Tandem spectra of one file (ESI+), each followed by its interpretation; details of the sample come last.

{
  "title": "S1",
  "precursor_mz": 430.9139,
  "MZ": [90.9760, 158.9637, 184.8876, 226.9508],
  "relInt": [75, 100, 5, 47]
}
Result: Probably not a sample metabolite as such: salt cluster ion, C6H6O12Na7+. (p = 0.84). Eluted at 13.2 min.

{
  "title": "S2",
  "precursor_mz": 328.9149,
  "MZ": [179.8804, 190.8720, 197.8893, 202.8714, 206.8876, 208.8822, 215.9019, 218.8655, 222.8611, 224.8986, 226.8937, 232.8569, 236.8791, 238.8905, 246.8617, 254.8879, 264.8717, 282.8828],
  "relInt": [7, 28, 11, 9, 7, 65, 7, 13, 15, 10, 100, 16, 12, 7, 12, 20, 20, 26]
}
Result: Likely inorganic or metal-containing ion. (p = 0.80). Eluted at 13.3 min.

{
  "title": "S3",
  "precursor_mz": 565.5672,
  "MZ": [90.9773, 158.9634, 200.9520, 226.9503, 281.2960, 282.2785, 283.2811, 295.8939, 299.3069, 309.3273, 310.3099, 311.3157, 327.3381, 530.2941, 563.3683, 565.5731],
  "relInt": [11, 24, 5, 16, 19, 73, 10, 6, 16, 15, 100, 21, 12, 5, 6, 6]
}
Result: [M+H]+ of C36H72N2O2; probably N-[2-(hexadecanoylamino)ethyl]octadecanamide, CCCCCCCCCCCCCCCCCC(=O)NCCNC(=O)CCCCCCCCCCCCCCC or a near isomer. Likely class: Fatty Acyls. A better scan would help confirm this. (p = 0.71). Eluted at 13.1 min.
Structure candidates for C36H72N2O2 [M+H]+, most likely first: N-[2-(hexadecanoylamino)ethyl]octadecanamide, CCCCCCCCCCCCCCCCCC(=O)NCCNC(=O)CCCCCCCCCCCCCCC, p=71% | something else, p=29%
Peaks: 282.2785: C18H36NO+ | 310.3099: C20H40NO+

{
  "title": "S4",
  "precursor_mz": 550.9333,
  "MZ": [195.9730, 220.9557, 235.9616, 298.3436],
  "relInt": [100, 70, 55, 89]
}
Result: Likely inorganic or metal-containing ion. (p = 0.65). Eluted at 12.7 min.

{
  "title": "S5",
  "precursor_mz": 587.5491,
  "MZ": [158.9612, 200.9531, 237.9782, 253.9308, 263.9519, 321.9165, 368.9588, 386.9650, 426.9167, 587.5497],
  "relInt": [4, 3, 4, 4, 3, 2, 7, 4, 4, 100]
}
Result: Likely inorganic or metal-containing ion. (p = 0.65). Eluted at 13.1 min.

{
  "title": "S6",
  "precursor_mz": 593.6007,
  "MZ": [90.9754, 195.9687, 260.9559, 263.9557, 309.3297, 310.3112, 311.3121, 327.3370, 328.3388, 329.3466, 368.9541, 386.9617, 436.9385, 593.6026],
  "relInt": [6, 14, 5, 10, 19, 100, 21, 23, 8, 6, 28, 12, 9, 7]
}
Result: Ion formula probably C38H77N2O2+. The call may need more than this one scan. Eluted at 12.0 min.

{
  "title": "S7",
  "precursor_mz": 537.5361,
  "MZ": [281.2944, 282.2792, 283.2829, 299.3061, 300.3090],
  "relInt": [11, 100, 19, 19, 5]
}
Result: [M+H]+ of C34H68N2O2; a weak lead is N-[2-(hexadecanoylamino)ethyl]hexadecanamide, CCCCCCCCCCCCCCCC(=O)NCCNC(=O)CCCCCCCCCCCCCCC or something close to it. A better scan would help confirm this. (p = 0.60). Eluted at 12.0 min.
Structure candidates for C34H68N2O2 [M+H]+, most likely first: N-[2-(hexadecanoylamino)ethyl]hexadecanamide, CCCCCCCCCCCCCCCC(=O)NCCNC(=O)CCCCCCCCCCCCCCC, p=60% | something else, p=40%
Peaks: 281.2944: C18H37N2+ | 282.2792: C18H36NO+

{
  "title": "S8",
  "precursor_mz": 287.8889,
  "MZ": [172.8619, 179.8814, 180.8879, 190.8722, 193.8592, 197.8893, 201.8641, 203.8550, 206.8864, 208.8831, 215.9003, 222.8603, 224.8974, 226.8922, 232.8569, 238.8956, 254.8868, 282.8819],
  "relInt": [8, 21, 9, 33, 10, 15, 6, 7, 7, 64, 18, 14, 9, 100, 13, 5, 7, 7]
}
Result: Likely inorganic or metal-containing ion. (p = 0.80). Eluted at 13.3 min.

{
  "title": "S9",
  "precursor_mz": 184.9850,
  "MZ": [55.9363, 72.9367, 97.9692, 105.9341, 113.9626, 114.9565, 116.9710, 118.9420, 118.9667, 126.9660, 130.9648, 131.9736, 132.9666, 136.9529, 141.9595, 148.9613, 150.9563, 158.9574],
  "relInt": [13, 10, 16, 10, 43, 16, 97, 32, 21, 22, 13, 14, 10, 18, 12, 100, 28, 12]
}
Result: Likely inorganic or metal-containing ion. (p = 0.80). Eluted at 13.3 min.

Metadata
Source given for the study: food metagenome
Mass spectrometer: maXis
Material: food and beverage
Extract: ethanol
Method: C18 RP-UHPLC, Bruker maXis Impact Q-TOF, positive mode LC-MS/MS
Title: Global Foodomics dataset 3500
Keywords: food
